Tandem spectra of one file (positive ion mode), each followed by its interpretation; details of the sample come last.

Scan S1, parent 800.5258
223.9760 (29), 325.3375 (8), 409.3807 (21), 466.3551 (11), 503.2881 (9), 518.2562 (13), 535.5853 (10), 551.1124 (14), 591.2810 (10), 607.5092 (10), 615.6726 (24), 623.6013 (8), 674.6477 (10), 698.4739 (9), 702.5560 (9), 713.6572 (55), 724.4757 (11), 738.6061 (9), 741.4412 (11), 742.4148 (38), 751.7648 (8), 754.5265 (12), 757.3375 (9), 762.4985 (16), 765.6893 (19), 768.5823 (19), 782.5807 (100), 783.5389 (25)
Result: Tentative composition C42H70N7O8+. Another ion of the same compound would help confirm this. Some main peaks are unassigned, so the spectrum may be mixed. Observed at 594 s.

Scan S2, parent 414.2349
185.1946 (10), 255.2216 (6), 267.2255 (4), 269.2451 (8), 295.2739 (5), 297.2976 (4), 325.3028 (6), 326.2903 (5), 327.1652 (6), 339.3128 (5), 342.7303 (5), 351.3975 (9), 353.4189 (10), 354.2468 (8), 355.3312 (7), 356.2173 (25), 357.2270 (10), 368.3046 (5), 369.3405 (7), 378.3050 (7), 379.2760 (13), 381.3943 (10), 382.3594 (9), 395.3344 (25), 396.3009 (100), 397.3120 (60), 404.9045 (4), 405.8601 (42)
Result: Composition C21H33N3NaO4+; not identified further. Another ion of the same compound would help confirm this. Observed at 597 s.

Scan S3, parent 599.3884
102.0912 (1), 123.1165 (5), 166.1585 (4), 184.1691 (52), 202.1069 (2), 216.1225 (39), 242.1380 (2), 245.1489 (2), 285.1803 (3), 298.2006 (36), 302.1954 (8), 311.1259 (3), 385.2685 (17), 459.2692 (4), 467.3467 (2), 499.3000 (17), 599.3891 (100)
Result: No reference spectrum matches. Candidate ion formulas, none certain: C31H55N2O9+ 0.21. Low-mass fragments fit 166.1585 C11H20N+, 123.1165 C9H15+. Observed at 597 s.

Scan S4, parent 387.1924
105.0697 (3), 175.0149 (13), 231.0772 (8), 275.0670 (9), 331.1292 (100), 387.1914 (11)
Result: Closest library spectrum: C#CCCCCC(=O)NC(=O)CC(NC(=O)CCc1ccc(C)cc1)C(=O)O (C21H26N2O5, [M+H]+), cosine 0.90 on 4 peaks; too weak to name it. Candidate ion formulas, none certain: C19H32O6P+ 0.35. Mass differences fit C4H8 to 331.1292. Observed at 605 s.

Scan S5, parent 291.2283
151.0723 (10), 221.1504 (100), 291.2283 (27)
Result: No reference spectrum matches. Candidate ion formulas, none certain: C17H32NaO2+ 0.09. Observed at 606 s.

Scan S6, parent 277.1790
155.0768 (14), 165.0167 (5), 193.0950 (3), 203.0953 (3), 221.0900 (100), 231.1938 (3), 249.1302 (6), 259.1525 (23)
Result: Tentative composition C17H25O3+. Another ion of the same compound would help confirm this. Some main peaks are unassigned, so the spectrum may be mixed. Observed at 609 s.

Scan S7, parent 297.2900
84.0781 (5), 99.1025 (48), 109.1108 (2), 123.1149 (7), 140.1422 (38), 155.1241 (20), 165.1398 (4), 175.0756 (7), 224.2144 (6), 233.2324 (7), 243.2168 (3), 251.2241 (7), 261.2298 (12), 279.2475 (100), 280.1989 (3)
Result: Composition C18H37N2O+; not identified further. A better scan would help confirm this. Some main peaks are unassigned, so the spectrum may be mixed. Observed at 613 s.

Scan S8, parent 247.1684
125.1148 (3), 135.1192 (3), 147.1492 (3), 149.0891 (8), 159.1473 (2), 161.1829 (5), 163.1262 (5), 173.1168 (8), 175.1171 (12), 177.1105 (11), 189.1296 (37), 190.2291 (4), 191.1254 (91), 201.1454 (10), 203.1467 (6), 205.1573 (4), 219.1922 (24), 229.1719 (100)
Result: Composition C16H23O2+; not identified further. A better scan would help confirm this. Some main peaks are unassigned, so the spectrum may be mixed. Observed at 615 s.

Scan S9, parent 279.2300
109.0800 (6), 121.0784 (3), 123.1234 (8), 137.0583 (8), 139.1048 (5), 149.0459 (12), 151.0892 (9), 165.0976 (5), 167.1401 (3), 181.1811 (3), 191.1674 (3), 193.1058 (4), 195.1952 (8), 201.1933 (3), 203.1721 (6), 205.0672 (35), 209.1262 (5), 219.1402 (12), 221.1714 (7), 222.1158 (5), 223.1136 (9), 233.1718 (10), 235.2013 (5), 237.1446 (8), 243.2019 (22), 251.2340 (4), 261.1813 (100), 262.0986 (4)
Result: Composition C18H31O2+; not identified further. A better scan would help confirm this. Some main peaks are unassigned, so the spectrum may be mixed. Observed at 621 s.

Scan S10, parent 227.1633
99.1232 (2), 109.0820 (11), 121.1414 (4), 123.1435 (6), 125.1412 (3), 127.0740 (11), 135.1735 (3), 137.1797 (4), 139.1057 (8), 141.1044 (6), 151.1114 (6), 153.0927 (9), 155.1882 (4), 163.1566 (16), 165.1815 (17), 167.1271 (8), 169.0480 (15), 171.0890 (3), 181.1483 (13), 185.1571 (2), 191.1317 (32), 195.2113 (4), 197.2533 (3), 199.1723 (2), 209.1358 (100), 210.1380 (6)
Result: Composition C13H23O3+; not identified further. A better scan would help confirm this. Some main peaks are unassigned, so the spectrum may be mixed. Observed at 624 s.

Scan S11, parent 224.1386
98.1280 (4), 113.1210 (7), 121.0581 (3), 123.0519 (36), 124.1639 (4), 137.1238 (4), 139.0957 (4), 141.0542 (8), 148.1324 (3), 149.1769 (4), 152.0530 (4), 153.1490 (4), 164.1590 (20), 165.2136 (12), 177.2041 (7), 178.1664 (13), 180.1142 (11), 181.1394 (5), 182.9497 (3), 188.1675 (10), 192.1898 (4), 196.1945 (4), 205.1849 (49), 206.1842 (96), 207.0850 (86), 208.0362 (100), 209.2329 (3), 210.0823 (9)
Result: Composition C11H18N3O2+; not identified further. A better scan would help confirm this. Some main peaks are unassigned, so the spectrum may be mixed. Observed at 634 s.

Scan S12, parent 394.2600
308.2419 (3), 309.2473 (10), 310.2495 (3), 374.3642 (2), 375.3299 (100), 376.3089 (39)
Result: Tentative composition C21H34N3O4+. The selected precursor is its M+2 isotope peak. Observed at 636 s.

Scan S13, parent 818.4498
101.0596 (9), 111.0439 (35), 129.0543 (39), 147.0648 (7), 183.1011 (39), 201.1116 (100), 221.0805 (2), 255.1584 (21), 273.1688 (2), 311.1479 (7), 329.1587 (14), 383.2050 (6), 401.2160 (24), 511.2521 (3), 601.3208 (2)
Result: Tentatively O=C1CCCCC(=O)OCCCCOC(=O)CCCCC(=O)OCCCCOC(=O)CCCCC(=O)OCCCCOC(=O)CCCCC(=O)OCCCCO1 (C40H64O16, [M+NH4]+). Observed at 641 s.
Fragment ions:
101.0596 C5H9O2+
111.0439 C6H7O2+
129.0543 C6H9O3+
147.0648 C6H11O4+
183.1011 C10H15O3+
201.1116 C10H17O4+
255.1584 C14H23O4+
311.1479 C16H23O6+
329.1587 C16H25O7+
383.2050 C20H31O7+
401.2160 C20H33O8+
Possible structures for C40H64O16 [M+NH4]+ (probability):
O=C1CCCCC(=O)OCCCCOC(=O)CCCCC(=O)OCCCCOC(=O)CCCCC(=O)OCCCCOC(=O)CCCCC(=O)OCCCCO1 (0.61)
none of these (0.39)

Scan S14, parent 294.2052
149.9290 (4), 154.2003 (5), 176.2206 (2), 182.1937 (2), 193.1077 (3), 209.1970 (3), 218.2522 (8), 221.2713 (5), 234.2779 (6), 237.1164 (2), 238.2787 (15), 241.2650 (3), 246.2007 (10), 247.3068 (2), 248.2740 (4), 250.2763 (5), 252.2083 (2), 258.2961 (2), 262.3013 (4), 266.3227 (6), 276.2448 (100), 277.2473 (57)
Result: Tentative composition C17H28NO3+. Some main peaks are unassigned, so the spectrum may be mixed. Observed at 644 s.

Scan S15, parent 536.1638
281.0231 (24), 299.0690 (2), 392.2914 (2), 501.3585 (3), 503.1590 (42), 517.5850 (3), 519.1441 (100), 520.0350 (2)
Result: Reads as siloxane background ion. A better scan would help confirm this. Observed at 645 s.

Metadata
Species: Homo sapiens
MS platform: LTQ Orbitrap Velos
Method: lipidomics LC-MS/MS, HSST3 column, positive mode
Material: primary lung fibroblasts
Time: 0 h
Treatment: mock infection (control)
Data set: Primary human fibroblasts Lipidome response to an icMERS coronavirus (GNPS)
